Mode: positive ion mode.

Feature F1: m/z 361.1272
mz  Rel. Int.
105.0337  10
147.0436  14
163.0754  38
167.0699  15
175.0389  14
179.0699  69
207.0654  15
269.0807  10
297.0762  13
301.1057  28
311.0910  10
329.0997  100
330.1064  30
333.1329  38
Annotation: Likely formula C19H20O7 ([M+H]+, ion C19H21O7+). (p = 0.88). RT 8.3 min.
Annotated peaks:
333.1329 = C18H21O6+
329.0997 = C18H17O6+
311.0910 = C18H15O5+
301.1057 = C17H17O5+
297.0762 = C17H13O5+
269.0807 = C16H13O4+
207.0654 = C11H11O4+
179.0699 = C10H11O3+
175.0389 = C10H7O3+
167.0699 = C9H11O3+
163.0754 = C10H11O2+
147.0436 = C9H7O2+
105.0337 = C7H5O+

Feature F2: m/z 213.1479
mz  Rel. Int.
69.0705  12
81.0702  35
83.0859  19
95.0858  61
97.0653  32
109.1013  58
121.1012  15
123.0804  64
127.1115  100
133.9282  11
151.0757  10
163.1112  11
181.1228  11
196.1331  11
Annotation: Likely formula C12H20O3 ([M+H]+, ion C12H21O3+). (p = 0.85). RT 8.3 min.
Annotated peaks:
181.1228 = C11H17O2+
163.1112 = C11H15O+
151.0757 = C9H11O2+
127.1115 = C8H15O+
123.0804 = C8H11O+
121.1012 = C9H13+
109.1013 = C8H13+
97.0653 = C6H9O+
95.0858 = C7H11+
83.0859 = C6H11+
81.0702 = C6H9+
69.0705 = C5H9+

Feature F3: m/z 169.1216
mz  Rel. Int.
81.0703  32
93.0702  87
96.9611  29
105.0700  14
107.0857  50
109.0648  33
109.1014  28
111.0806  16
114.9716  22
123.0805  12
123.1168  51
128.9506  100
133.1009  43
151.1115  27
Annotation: Likely formula C10H16O2 ([M+H]+, ion C10H17O2+). (p = 0.96). RT 8.3 min.
Annotated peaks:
151.1115 = C10H15O+
133.1009 = C10H13+
123.1168 = C9H15+
123.0805 = C8H11O+
111.0806 = C7H11O+
109.1014 = C8H13+
109.0648 = C7H9O+
107.0857 = C8H11+
105.0700 = C8H9+
93.0702 = C7H9+
81.0703 = C6H9+

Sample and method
The study covers: Bacteria, Fungi
Instrument: Q Exactive Plus
Setting: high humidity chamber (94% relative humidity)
Material: building material coupon swab
Project: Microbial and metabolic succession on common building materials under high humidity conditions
